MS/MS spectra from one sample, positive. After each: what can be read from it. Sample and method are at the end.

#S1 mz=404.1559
strong (>30%): 207.0651 [C11H11O4+]
medium (5-30%): 225.0757 [C11H13O5+] 127.0391 [C6H7O3+] 85.0290 [C4H5O2+] 105.0186 [C3H5O4+] 145.0498 [C6H9O4+] 175.0392 [C10H7O3+] 109.0288 [C6H5O2+] 97.0288 [C5H5O2+] 231.0503 [C9H11O7+]
weak (<5%): 121.0653 [C8H9O+] 99.0448 159.0286 166.0870
Result: [M+NH4]+ of C17H22O10; a weak lead is Sinapic acid O-glucoside, COc1cc(C=CC(=O)O)cc(OC)c1OC1OC(CO)C(O)C(O)C1O or something close to it. Class: Organooxygen compounds. Eluted at 236 s.
Possible structures for C17H22O10 [M+NH4]+ (probability): Sinapic acid O-glucoside, COc1cc(C=CC(=O)O)cc(OC)c1OC1OC(CO)C(O)C(O)C1O 0.44 | Sinapoylhexoside, COc1cc(C=CC(=O)OC2OC(CO)C(O)C(O)C2O)cc(OC)c1O 0.40 | not listed 0.16

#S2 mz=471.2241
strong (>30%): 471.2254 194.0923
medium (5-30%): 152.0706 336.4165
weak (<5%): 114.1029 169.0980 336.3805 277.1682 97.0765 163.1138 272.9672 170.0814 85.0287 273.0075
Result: Low-mass fragments fit 170.0814 C8H12NO3+, 97.0765 C5H9N2+, 85.0287 C4H5O2+. Tentative formulas, best first: C24H31N4O6+ (65% of fragment height). Eluted at 238 s.

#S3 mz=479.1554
strong (>30%): 299.0912 [C17H15O5+] 317.1017 [C17H17O6+] 107.0494 [C7H7O+]
medium (5-30%): 193.0493 [C10H9O4+] 271.0957 [C16H15O4+] 211.0600 [C10H11O5+] 479.1543 [precursor]
weak (<5%): 209.0445 [C10H9O5+] 165.0546 281.0803 102.0551 177.0555 217.2457 65.8915
Result: Likely formula C23H26O11 ([M+H]+, ion C23H27O11+). Eluted at 239 s.

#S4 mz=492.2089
strong (>30%): 151.0753 [C9H11O2+] 85.0289 [C4H5O2+] 145.0495 [C6H9O4+] 127.0391 [C6H7O3+]
medium (5-30%): 163.0601 [C6H11O5+] 97.0288 [C5H5O2+] 123.0442 [C7H7O2+] 91.0394 [C3H7O3+] 109.0287 [C6H5O2+]
weak (<5%): 69.0342 [C4H5O+] 61.0292 99.0444 73.0291 180.0864
Result: [M+NH4]+ of C21H30O12; probably C=CCc1ccc(OC2OC(COC3OC(CO)C(O)C(O)C3O)C(O)C(O)C2O)c(O)c1 or a near isomer. Class: Organooxygen compounds. Eluted at 246 s.

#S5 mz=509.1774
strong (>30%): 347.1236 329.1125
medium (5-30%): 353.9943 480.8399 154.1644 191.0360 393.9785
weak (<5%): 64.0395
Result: Precursor loses C6H10O5 to 347.1236, C6H12O6 to 329.1125. Tentative formulas, best first: C23H29N2O11+ (68% of fragment height). Eluted at 247 s.

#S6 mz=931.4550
strong (>30%): 445.2946 [C27H41O5+] 331.2263 [C21H31O3+] 427.2846 [C27H39O4+]
medium (5-30%): 85.0289 [C4H5O2+] 183.1380 [C11H19O2+] 409.2727 [C27H37O3+] 313.2158 [C21H29O2+] 145.0496 [C6H9O4+] 295.2065 [C21H27O+] 127.0392 [C6H7O3+] 607.3458 [C33H51O10+] 227.1431 [C16H19O+] 751.3894 [C39H59O14+] 245.1530 [C16H21O2+]
Result: Likely formula C45H70O20 ([M+H]+, ion C45H71O20+). Class: Steroids and steroid derivatives. Eluted at 247 s.

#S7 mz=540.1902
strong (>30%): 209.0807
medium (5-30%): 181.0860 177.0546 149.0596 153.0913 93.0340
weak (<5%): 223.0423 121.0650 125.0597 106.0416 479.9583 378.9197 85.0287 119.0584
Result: Low-mass fragments fit 93.0340 C6H5O+. Tentative formulas, best first: C21H34NO15+ (86% of fragment height). Eluted at 249 s.

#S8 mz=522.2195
strong (>30%): 181.0858 [C10H13O3+]
medium (5-30%): 85.0289 [C4H5O2+] 145.0495 [C6H9O4+] 127.0392 [C6H7O3+] 149.0598 [C9H9O2+]
weak (<5%): 121.0651 97.0290 163.0600 153.0545 69.0341 91.0398 140.0471 312.0001 357.9634
Result: [M+NH4]+ of C22H32O13; a weak lead is C=CCc1cc(OC)c(OC2OC(CO)C(O)C(O)C2O)c(OC2OC(CO)C(O)C(O)C2O)c1 or something close to it. Class: Organooxygen compounds. Eluted at 249 s.

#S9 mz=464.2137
strong (>30%): 135.0805 [C9H11O+] 133.0495 [C5H9O4+]
medium (5-30%): 97.0289 [C5H5O2+] 85.0289 [C4H5O2+] 115.0391 [C5H7O3+] 73.0291 [C3H5O2+] 145.0496 [C6H9O4+] 127.0391 [C6H7O3+] 231.1019 [C14H15O3+] 163.0600 [C6H11O5+] 249.1110 336.4000 69.0345 [C4H5O+] 177.0903 [C11H13O2+]
Result: [M+NH4]+ of C20H30O11; a weak lead is COc1ccc(CCOC2OC(COC3OC(CO)C(O)C3O)C(O)C(O)C2O)cc1 or something close to it. Class: Organooxygen compounds. Eluted at 252 s.
Possible structures for C20H30O11 [M+NH4]+ (probability): COc1ccc(CCOC2OC(COC3OC(CO)C(O)C3O)C(O)C(O)C2O)cc1 0.36 | COc1ccc(CCOC2OC(COC3OCC(O)C(O)C3O)C(O)C(O)C2O)cc1 0.04 | not listed 0.60

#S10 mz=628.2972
strong (>30%): 249.1119 [C14H17O4+]
medium (5-30%): 287.1274 [C17H19O4+] 466.1982 [C27H30O7+•] 336.3230 251.1263 267.1227 [C14H19O5+]
weak (<5%): 203.9567 152.9791 223.8339 68.0115
Result: Best ion formula, uncertain: C30H46NO13+. A better scan would help confirm this. Eluted at 252 s.

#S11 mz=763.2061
strong (>30%): 477.1576 [C18H30NaO13+] 763.2068 [precursor]
medium (5-30%): 331.1008 [C12H20NaO9+] 745.8966 336.3473 565.8023 427.8388 612.2285 361.1140 [C15H21O10+] 336.2509 250.0619
Result: [M+Na]+ of C33H40O19; probably Clitorin, CC1OC(OCC2OC(Oc3c(-c4ccc(O)cc4)oc4cc(O)cc(O)c4c3=O)C(OC3OC(C)C(O)C(O)C3O)C(O)C2O)C(O)C(O)C1O or a near isomer. Class: Flavonoids. Eluted at 253 s.
Possible structures for C33H40O19 [M+Na]+ (probability): CC1OC(OCC2OC(Oc3c(-c4ccc(O)cc4)oc4cc(O)cc(O)c4c3=O)C(O)C(OC3OC(C)C(O)C(O)C3O)C2O)C(O)C(O)C1O 0.20 | Clitorin, CC1OC(OCC2OC(Oc3c(-c4ccc(O)cc4)oc4cc(O)cc(O)c4c3=O)C(OC3OC(C)C(O)C(O)C3O)C(O)C2O)C(O)C(O)C1O 0.11 | CC1OC(Oc2c(-c3ccc(O)cc3)oc3cc(O)cc(O)c3c2=O)C(OC2OC(CC3OC(CO)C(O)C(O)C3O)C(O)C(O)C2O)C(O)C1O 0.05 | CC1OC(OC2C(CO)OC(Oc3c(-c4ccc(O)cc4)oc4cc(O)cc(O)c4c3=O)C(O)C2OC2OC(C)C(O)C(O)C2O)C(O)C(O)C1O 0.04 | CC1OC(OC2C(C)OC(Oc3c(-c4ccc(O)cc4)oc4cc(O)cc(O)c4c3=O)C(O)C2O)C(O)C(OC2OC(CO)C(O)C(O)C2O)C1O (in silico) 0.03 | not listed 0.57

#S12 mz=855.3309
strong (>30%): 319.1289 [C16H19N2O5+] 301.1183 [C16H17N2O4+]
medium (5-30%): 337.1395 [C16H21N2O6+] 204.0660 [C11H10NO3+] 357.1460 [C19H21N2O5+]
weak (<5%): 747.1459 166.0862 675.2676
Result: Likely formula C41H50N4O16 ([M+H]+, ion C41H51N4O16+). Eluted at 255 s.

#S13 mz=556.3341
strong (>30%): 145.0495 [C6H9O4+] 85.0289 [C4H5O2+] 197.1897 [C13H25O+] 179.1794 [C13H23+] 163.0598 [C6H11O5+] 127.0393 [C6H7O3+] 123.1173 [C9H15+]
medium (5-30%): 109.1016 [C8H13+] 97.0289 [C5H5O2+] 137.1329 [C10H17+] 336.4185 95.0861 [C7H11+] 109.0287 [C6H5O2+] 91.0392 [C3H7O3+]
Result: [M+NH4]+ of C25H46O12; a weak lead is CC(CCC1C(C)CC(OC2OC(CO)C(O)C(O)C2O)CC1(C)C)OC1OC(CO)C(O)C(O)C1O or something close to it. Eluted at 258 s.

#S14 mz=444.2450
strong (>30%): 145.0495 [C6H9O4+] 85.0289 [C4H5O2+] 127.0392 [C6H7O3+] 163.0605 [C6H11O5+]
medium (5-30%): 97.0288 [C5H5O2+] 336.3844 69.0343 [C4H5O+] 91.0393 [C3H7O3+]
weak (<5%): 61.0290 [C2H5O2+] 109.0286 81.0342 408.2633 203.0614 99.0445
Result: [M+NH4]+ of C18H34O11; a weak lead is CCCCCCOC1OC(COC2OC(CO)C(O)C(O)C2O)C(O)C(O)C1O or something close to it. Eluted at 259 s.
Possible structures for C18H34O11 [M+NH4]+ (probability): CCCCCCOC1OC(CO)C(OC2OC(CO)C(O)C(O)C2O)C(O)C1O 0.25 | CCCCCCOC1OC(COC2OC(CO)C(O)C(O)C2O)C(O)C(O)C1O 0.04 | not listed 0.71

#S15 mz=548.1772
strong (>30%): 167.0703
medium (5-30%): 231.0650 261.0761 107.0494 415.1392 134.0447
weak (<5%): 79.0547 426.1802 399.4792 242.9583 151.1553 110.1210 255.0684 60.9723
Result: Tentative formulas, best first: C26H30NO12+ (81% of fragment height); C21H35NNaO12S+ (87% of fragment height). If C26H30NO12+: fragment formulas: 415.1392 C22H23O8+, 261.0761 C14H13O5+, 231.0650 C13H11O4+, 167.0703 C9H11O3+, 107.0494 C7H7O+. Eluted at 259 s.

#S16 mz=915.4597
strong (>30%): 429.2997 [C27H41O4+] 315.2320 [C21H31O2+] 85.0289 [C4H5O2+] 591.3522 [C33H51O9+] 411.2894 [C27H39O3+] 229.1583 [C16H21O+] 145.0497 [C6H9O4+] 297.2209 [C21H29O+]
medium (5-30%): 127.0391 [C6H7O3+] 91.0395 [C3H7O3+] 393.2791 [C27H37O2+] 477.2860 [C27H41O7+] 97.0286 [C5H5O2+] 735.3978 [C39H59O13+]
Result: Likely formula C45H70O19 ([M+H]+, ion C45H71O19+). Class: Steroids and steroid derivatives. Eluted at 261 s.

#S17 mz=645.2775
strong (>30%): 645.2753 [precursor] 207.0644 [C11H11O4+]
medium (5-30%): 286.1401 [C12H20N3O5+] 147.0440 [C9H7O2+] 268.1290 [C12H18N3O4+] 260.1396 [C14H18N3O2+] 385.2069 114.1028 [C5H12N3+] 634.8135 277.1649 501.3330
weak (<5%): 186.7922 173.9006 149.0949 [C8H11N3+•]
Result: Likely formula C31H40N4O11 ([M+H]+, ion C31H41N4O11+). A better scan would help confirm this. Eluted at 263 s.
Possible structures for C31H40N4O11 [M+H]+ (probability): COc1cc(C=CC(=O)OCC2OC(Oc3ccc(C=CC(=O)NCCCCNC(=N)N)cc3)C(O)C(O)C2O)cc(OC)c1O (in silico) 0.13 | not listed 0.87

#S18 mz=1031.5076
strong (>30%): 269.1899 [C19H25O+] 85.0289 [C4H5O2+] 287.2001 [C19H27O2+]
medium (5-30%): 251.1793 [C19H23+] 129.0546 [C6H9O3+] 145.0493 [C6H9O4+] 127.0391 [C6H7O3+] 411.2872 165.0912 [C10H13O2+] 97.0289 [C5H5O2+] 393.2788 [C27H37O2+] 429.2997 [C27H41O4+] 147.0652 [C6H11O4+] 707.3992 [C38H59O12+]
Result: [M+H-H2O]+ of C50H80O23; a weak lead is Ruscoside, C=C(CCC1(O)OC2CC3C4CC=C5CC(OC6OCC(O)C(O)C6OC6OC(C)C(O)C(OC7OC(CO)C(O)C(O)C7O)C6O)CC(O)C5(C)C4CCC3(C)C2C1C)COC1OC(CO)C(O)C(O)C1O or something close to it. Class: Steroids and steroid derivatives. Eluted at 264 s.

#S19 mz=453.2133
strong (>30%): 453.2125 [precursor] 114.1028 [C5H12N3+]
medium (5-30%): 152.0706 [C8H10NO2+] 277.1658 [C14H21N4O2+] 307.1776 [C15H23N4O3+] 211.1183 [C9H15N4O2+] 412.2035 177.0546 [C10H9O3+]
weak (<5%): 194.0924 [C9H12N3O2+] 289.1659 [C15H21N4O2+] 110.0240 [C5H4NO2+] 259.1554 336.4044 394.1642 [C23H24NO5+ (CH5N3 lost)]
Result: Best ion formula, uncertain: C24H29N4O5+. Another ion of the same compound would help confirm this. Eluted at 265 s.

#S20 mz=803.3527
strong (>30%): 269.1898 [C19H25O+]
medium (5-30%): 419.2423 251.1791 [C19H23+] 287.2006 [C19H27O2+] 561.3439 723.3919 [C38H59O13+ (SO3 lost)] 411.2888 [C27H39O3+] 85.0291 [C4H5O2+] 393.2801 [C27H37O2+] 73.0289 [C3H5O2+] 488.1666
weak (<5%): 225.1641 [C17H21+] 113.0598 [C6H9O2+] 241.1947 [C18H25+]
Result: Best ion formula, uncertain: C38H59O16S+. Eluted at 268 s.

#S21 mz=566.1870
strong (>30%): 209.0807 [C11H13O4+] 205.0497 [C11H9O4+] 207.0654 [C11H11O4+]
medium (5-30%): 181.0861 [C10H13O3+] 177.0549 [C10H9O3+] 338.0879 [C15H16NO8+] 222.0764 [C11H12NO4+] 149.0596 [C9H9O2+] 320.0769 [C15H14NO7+] 175.0392 [C10H7O3+] 318.2633 153.0909 [C9H13O2+] 274.0719 [C14H12NO5+] 336.4104
Result: Best ion formula, uncertain: C26H32NO13+. Eluted at 268 s.

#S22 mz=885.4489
strong (>30%): 269.1901 [C19H25O+] 287.2006 [C19H27O2+] 85.0289 [C4H5O2+] 251.1792 [C19H23+]
medium (5-30%): 427.2829 [C27H39O4+] 145.0496 [C6H9O4+] 115.0392 [C5H7O3+] 97.0289 [C5H5O2+] 133.0498 [C5H9O4+] 723.3944 [C38H59O13+] 165.0910 [C10H13O2+] 411.2896 [C27H39O3+] 73.0290 [C3H5O2+] 409.2733 [C27H37O3+]
Result: Likely formula C44H68O18 ([M+H]+, ion C44H69O18+). Class: Steroids and steroid derivatives. Eluted at 270 s.

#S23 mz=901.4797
strong (>30%): 269.1898 [C19H25O+] 287.2004 [C19H27O2+] 251.1792 [C19H23+] 85.0289 [C4H5O2+]
medium (5-30%): 129.0547 [C6H9O3+] 71.0498 [C4H7O+] 147.0652 [C6H11O4+] 739.4302 115.0757 [C6H11O2+] 395.2938 [C27H39O2+] 413.3056 [C27H41O3+] 595.3104 [C31H47O11+] 167.1064 [C10H15O2+] 449.2532 [C25H37O7+]
Result: Likely formula C45H72O18 ([M+H]+, ion C45H73O18+). Class: Steroids and steroid derivatives. Eluted at 272 s.

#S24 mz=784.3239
strong (>30%): 85.0289 [C4H5O2+] 129.0548 [C6H9O3+] 147.0653 [C6H11O4+] 71.0498 [C4H7O+]
medium (5-30%): 111.0445 [C6H7O2+] 293.1223 [C12H21O8+] 239.0907 [C12H15O5+] 127.0389 [C6H7O3+] 257.1022 [C12H17O6+] 83.0497 [C5H7O+] 309.1180 [C12H21O9+] 275.1122 [C12H19O7+] 145.0494 [C6H9O4+] 153.0544 [C8H9O3+]
Result: Best ion formula, uncertain: C33H54NO20+. Eluted at 273 s.

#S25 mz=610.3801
strong (>30%): 302.2688 [C17H36NO3+] 610.3795 [precursor] 85.0290 [C4H5O2+]
medium (5-30%): 464.3214 [C23H46NO8+] 129.0548 [C6H9O3+] 284.2583 [C17H34NO2+] 71.0499 [C4H7O+] 147.0653 [C6H11O4+]
weak (<5%): 127.0390 163.0598 344.2814 111.0442 145.0493 57.0342
Result: Best ion formula, uncertain: C29H56NO12+. Eluted at 275 s.

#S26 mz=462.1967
strong (>30%): 73.0291 [C3H5O2+] 133.0496 [C5H9O4+] 85.0289 [C4H5O2+] 145.0495 [C6H9O4+] 97.0288 [C5H5O2+] 115.0392 [C5H7O3+] 127.0391 [C6H7O3+] 151.0753 [C9H11O2+]
medium (5-30%): 163.0603 [C6H11O5+] 69.0342 [C4H5O+] 241.0704 [C11H13O6+] 300.2533 61.0291 [C2H5O2+] 57.0343 [C3H5O+]
Result: [M+NH4]+ of C20H28O11; a weak lead is C=CCc1ccc(O)c(OC2OC(COC3OCC(O)C(O)C3O)C(O)C(O)C2O)c1 or something close to it. Class: Organooxygen compounds. Eluted at 277 s.
Possible structures for C20H28O11 [M+NH4]+ (probability): Forsythenside L, C=CCc1ccc(OC2OC(COC3OCC(O)C(O)C3O)C(O)C(O)C2O)c(O)c1 0.11 | C=CCc1ccc(O)c(OC2OC(COC3OCC(O)C(O)C3O)C(O)C(O)C2O)c1 0.11 | not listed 0.78

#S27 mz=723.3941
strong (>30%): 269.1898 [C19H25O+] 419.2425 [C24H35O6+] 287.2004 [C19H27O2+] 251.1792 [C19H23+]
medium (5-30%): 85.0290 [C4H5O2+] 561.3421 [C32H49O8+] 73.0290 [C3H5O2+] 393.2786 [C27H37O2+] 411.2901 [C27H39O3+] 165.0911 [C10H13O2+] 127.0392 [C6H7O3+]
weak (<5%): 113.0600 [C6H9O2+] 145.0498 [C6H9O4+] 139.0754 [C8H11O2+]
Result: Likely formula C38H58O13 ([M+H]+, ion C38H59O13+). Class: Steroids and steroid derivatives. Eluted at 278 s.

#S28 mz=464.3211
strong (>30%): 302.2687 [C17H36NO3+] 464.3216 [precursor]
medium (5-30%): 284.2582 [C17H34NO2+] 85.0289 [C4H5O2+]
weak (<5%): 145.0494 127.0392 344.2793 446.3097 266.2476 97.0288 316.1613
Result: Likely formula C23H45NO8 ([M+H]+, ion C23H46NO8+). Eluted at 279 s.

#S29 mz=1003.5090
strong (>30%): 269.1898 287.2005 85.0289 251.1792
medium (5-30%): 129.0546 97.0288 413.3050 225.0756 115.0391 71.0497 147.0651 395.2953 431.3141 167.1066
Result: Low-mass fragments fit 115.0391 C5H7O3+, 97.0288 C5H5O2+, 85.0289 C4H5O2+, 71.0497 C4H7O+. Eluted at 279 s.

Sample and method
Source: Sansevieria cylindrica
Acquired on: Orbitrap Fusion
Material: leaf
Setting: botanical garden, adult live plants
Data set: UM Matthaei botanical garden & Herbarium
Keywords: Plant peptides
Accession: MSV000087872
